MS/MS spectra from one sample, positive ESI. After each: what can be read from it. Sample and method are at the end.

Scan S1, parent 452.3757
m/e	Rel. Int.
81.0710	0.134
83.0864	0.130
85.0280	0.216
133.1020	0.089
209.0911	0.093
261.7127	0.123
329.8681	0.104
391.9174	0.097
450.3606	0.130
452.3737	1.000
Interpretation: Best ion formula, uncertain: C27H50NO4+. A better scan would help confirm this. Observed at 5.4 min.

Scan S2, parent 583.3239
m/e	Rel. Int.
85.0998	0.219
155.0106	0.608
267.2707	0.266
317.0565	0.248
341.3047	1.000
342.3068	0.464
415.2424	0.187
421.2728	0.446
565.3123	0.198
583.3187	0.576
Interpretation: Losses from the precursor: H2O to 565.3123. By mass alone: 85.0998 C6H13+. Observed at 5.5 min.

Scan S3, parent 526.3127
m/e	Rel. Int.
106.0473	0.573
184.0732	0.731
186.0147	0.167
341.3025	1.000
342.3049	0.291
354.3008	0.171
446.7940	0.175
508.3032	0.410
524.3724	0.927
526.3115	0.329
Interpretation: A weak lead: LPS 18:0, C24H48NO9P, [M+H]+. Observed at 5.5 min.

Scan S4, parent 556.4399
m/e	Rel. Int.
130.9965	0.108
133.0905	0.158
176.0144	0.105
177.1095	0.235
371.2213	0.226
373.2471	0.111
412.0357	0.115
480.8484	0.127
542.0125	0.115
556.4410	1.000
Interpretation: Best ion formula, uncertain: C28H62NO9+. Observed at 5.5 min.

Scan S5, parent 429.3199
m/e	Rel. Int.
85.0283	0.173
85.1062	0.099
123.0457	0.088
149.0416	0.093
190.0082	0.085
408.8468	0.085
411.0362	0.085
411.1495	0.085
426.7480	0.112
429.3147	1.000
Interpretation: By mass alone: 85.0283 C4H5O2+. Observed at 5.5 min.

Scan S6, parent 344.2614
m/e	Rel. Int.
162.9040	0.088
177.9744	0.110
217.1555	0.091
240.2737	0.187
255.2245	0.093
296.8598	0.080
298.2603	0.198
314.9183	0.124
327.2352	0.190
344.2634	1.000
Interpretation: Losses from the precursor: NH3 to 327.2352. Observed at 5.8 min.

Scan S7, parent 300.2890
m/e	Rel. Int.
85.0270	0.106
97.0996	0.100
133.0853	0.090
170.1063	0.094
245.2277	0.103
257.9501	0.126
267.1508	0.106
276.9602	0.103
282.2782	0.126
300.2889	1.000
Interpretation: C18H38NO2+; most likely C18H37NO2 as [M+H]+. No structure assigned. Observed at 5.9 min.

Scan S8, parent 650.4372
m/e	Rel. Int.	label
143.1172	0.039
184.0728	1.000	C5H15NO4P+
185.0786	0.082
188.1031	0.030
263.1003	0.035
283.1079	0.035
313.1335	0.036
351.2542	0.031
459.9731	0.046
650.4382	0.578	C33H65NO9P+ precursor
Interpretation: Probably PC 25:1;O, C33H64NO9P, as [M+H]+. (p = 0.74). Observed at 5.9 min.

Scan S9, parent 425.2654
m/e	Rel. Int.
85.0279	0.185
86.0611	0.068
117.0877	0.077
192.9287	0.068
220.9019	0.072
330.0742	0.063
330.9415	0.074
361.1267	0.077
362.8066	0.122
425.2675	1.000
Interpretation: By mass alone: 85.0279 C4H5O2+. Observed at 6.1 min.

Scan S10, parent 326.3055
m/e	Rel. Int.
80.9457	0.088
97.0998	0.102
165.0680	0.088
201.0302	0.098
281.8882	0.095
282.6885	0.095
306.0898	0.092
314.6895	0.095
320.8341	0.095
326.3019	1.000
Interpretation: Composition C20H40NO2+; not identified further. Observed at 6.2 min.

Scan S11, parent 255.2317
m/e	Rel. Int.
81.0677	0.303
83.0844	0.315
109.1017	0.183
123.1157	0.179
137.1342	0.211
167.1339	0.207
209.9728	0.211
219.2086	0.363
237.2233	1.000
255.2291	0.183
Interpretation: Composition C16H31O2+; not identified further. Observed at 6.7 min.

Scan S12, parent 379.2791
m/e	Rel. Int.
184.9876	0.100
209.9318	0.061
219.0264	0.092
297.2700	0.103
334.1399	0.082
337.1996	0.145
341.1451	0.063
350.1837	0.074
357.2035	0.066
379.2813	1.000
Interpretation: Composition C21H40NaO4+; not identified further. Another ion of the same compound would help confirm this. Observed at 7.1 min.

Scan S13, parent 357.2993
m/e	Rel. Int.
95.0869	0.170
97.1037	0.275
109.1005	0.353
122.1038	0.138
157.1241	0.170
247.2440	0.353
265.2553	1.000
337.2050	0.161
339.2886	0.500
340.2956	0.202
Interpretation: C21H41O4+; most likely C21H40O4 as [M+H]+. No structure assigned. Observed at 7.1 min.

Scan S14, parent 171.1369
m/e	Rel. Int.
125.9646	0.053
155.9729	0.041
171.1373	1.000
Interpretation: Best ion formula, uncertain: C10H19O2+. A better scan would help confirm this. Observed at 7.3 min.

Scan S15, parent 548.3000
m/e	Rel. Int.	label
119.0851	1.000	C9H11+
120.0865	0.115
129.0540	0.117
133.0639	0.376	C9H9O+
135.0792	0.109	C9H11O+
263.1269	0.213	C16H15N4+
307.1155	0.146	C17H15N4O2+
419.1963	0.110	C30H27O2+
531.2790	0.663
532.2736	0.224
Interpretation: Best ion formula, uncertain: C34H38N5O2+. A better scan would help confirm this. (p = 0.76). Observed at 7.4 min.

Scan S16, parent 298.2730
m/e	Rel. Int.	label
83.0857	0.193	C6H11+
89.0601	0.100
95.0853	0.073	C7H11+
131.1094	0.088
219.2125	0.071
239.2379	0.243
240.2429	0.121
257.2471	1.000	C16H33O2+
258.2520	0.193
275.2531	0.323
Interpretation: Composition C18H36NO2+; not identified further. A better scan would help confirm this. (p = 0.96). Observed at 7.7 min.

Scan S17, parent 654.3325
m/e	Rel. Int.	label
321.2781	0.103	C21H37O2+
337.0232	0.278
393.0790	0.425
469.1331	0.117
525.1761	0.124	C25H35O8P2+
581.2410	0.757	C29H43O8P2+
582.2465	0.109
637.3030	1.000	C33H51O8P2+
638.3077	0.708	C33H52O8P2+•
639.3146	0.122
Interpretation: Best ion formula, uncertain: C33H54NO8P2+. The call may need more than this one scan. (p = 0.56). Observed at 7.7 min.
Ranked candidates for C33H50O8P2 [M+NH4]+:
- 0.30 CC(C)(C)c1ccc(OP2(=O)OCC3(CO2)COP(=O)(Oc2ccc(C(C)(C)C)cc2C(C)(C)C)OC3)c(C(C)(C)C)c1
- 0.70 not listed

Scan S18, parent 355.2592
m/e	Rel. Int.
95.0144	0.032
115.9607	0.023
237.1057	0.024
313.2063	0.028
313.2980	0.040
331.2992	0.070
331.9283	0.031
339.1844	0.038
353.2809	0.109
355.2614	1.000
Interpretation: Composition C22H36NaO2+; not identified further. Another ion of the same compound would help confirm this. Observed at 8.0 min.

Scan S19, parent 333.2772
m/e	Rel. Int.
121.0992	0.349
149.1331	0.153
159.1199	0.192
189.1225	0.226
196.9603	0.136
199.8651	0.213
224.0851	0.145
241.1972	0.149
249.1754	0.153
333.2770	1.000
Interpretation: Best ion formula, uncertain: C22H37O2+. Much of the strong signal is not assigned to this ion. Observed at 8.0 min.

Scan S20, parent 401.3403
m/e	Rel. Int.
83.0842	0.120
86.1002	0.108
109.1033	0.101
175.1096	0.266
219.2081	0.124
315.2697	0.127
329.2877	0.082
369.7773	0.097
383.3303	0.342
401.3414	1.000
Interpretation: Composition C27H45O2+; not identified further. Observed at 8.1 min.

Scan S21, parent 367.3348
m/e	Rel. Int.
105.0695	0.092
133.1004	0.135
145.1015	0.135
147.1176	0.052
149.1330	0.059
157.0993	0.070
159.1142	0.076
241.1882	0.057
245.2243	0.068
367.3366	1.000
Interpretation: Best ion formula, uncertain: C27H43+. Observed at 8.2 min.

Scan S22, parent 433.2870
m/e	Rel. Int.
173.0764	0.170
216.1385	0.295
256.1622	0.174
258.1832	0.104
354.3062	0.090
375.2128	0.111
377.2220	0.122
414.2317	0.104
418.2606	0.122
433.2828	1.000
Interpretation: Best ion formula, uncertain: C28H37N2O2+. A better scan would help confirm this. Observed at 8.6 min.

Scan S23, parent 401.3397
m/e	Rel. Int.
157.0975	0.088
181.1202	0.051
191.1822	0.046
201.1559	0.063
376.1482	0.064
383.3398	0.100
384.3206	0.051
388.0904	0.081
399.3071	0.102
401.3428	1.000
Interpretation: No confident match or formula. Observed at 8.7 min.

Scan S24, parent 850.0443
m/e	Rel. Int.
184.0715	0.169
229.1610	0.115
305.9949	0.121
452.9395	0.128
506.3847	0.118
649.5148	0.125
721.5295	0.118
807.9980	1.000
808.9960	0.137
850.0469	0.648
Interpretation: Losses from the precursor: C3H6 to 807.9980. Observed at 9.1 min.

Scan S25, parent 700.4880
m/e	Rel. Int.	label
184.0744	1.000	C12H10NO+
186.0802	0.045
311.2714	0.047	C23H35+
313.2785	0.096
329.0046	0.041
339.2830	0.049
364.2550	0.062
515.4045	0.038
698.4732	0.042
700.4830	0.216	C38H71NO8P+ precursor
Interpretation: Probably PC 30:3, C38H70NO8P, as [M+H]+. (p = 0.74). Observed at 9.1 min.

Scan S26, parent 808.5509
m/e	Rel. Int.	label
184.0729	1.000	C5H15NO4P+
339.2906	0.122	C24H37N+•
623.5090	0.166
625.5129	0.170
649.5220	0.072
667.5291	0.216	C43H71O5+
668.5367	0.115	C39H75NO5P+
669.5443	0.070	C43H73O5+
806.5756	0.314
808.5542	0.428	C45H79NO9P+ precursor
Interpretation: Best ion formula, uncertain: C45H79NO9P+. A better scan would help confirm this. (p = 0.84). Observed at 9.2 min.

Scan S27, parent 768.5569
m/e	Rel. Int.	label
123.1174	0.172
133.0968	0.169
161.1302	0.102
184.0730	1.000	C5H15NO4P+
195.0029	0.153
203.1796	0.107	C15H23+
627.5347	0.669	C41H71O4+
631.5510	0.110
747.5546	0.127
764.6089	0.133
Interpretation: Best ion formula, uncertain: C43H79NO8P+. (p = 0.56). Observed at 9.2 min.

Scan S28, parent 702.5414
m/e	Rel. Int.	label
184.0429	0.045
184.0739	1.000	C12H10NO+
185.0777	0.154
274.0945	0.048
313.2755	0.212	C22H35N+•
339.2888	0.164	C21H39O3+
364.2709	0.076
436.2823	0.095	C21H43NO6P+
561.5372	0.084
562.5172	0.061	C36H68NO3+
Interpretation: Best ion formula, uncertain: C39H77NO7P+. Observed at 9.4 min.

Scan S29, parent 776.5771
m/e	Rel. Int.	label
125.0008	0.064
184.0727	1.000	C5H15NO4P+
185.0792	0.036
490.3681	0.038
759.5969	0.035
772.5666	0.051
773.5862	0.086
774.5332	0.057
774.5721	0.043
776.5772	0.313
Interpretation: A weak lead: PC 34:1;O, C42H82NO9P, [M+H]+. (p = 0.56). Observed at 9.7 min.

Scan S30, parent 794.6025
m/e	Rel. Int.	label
184.0728	1.000	C5H15NO4P+
185.0759	0.121
186.0798	0.065
605.5463	0.149	C39H73O4+
606.5532	0.213	C35H77NO4P+
607.5502	0.117
654.5624	0.118
655.5623	0.061	C43H75O4+
791.5656	0.089
794.6006	0.289	C46H85NO7P+ precursor
Interpretation: Probably PC O-38:5, C46H84NO7P, as [M+H]+. A better scan would help confirm this. (p = 0.74). Observed at 9.7 min.

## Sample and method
Species: Mus musculus
Instrument: maXis
Health: autism spectrum disorder model
Title: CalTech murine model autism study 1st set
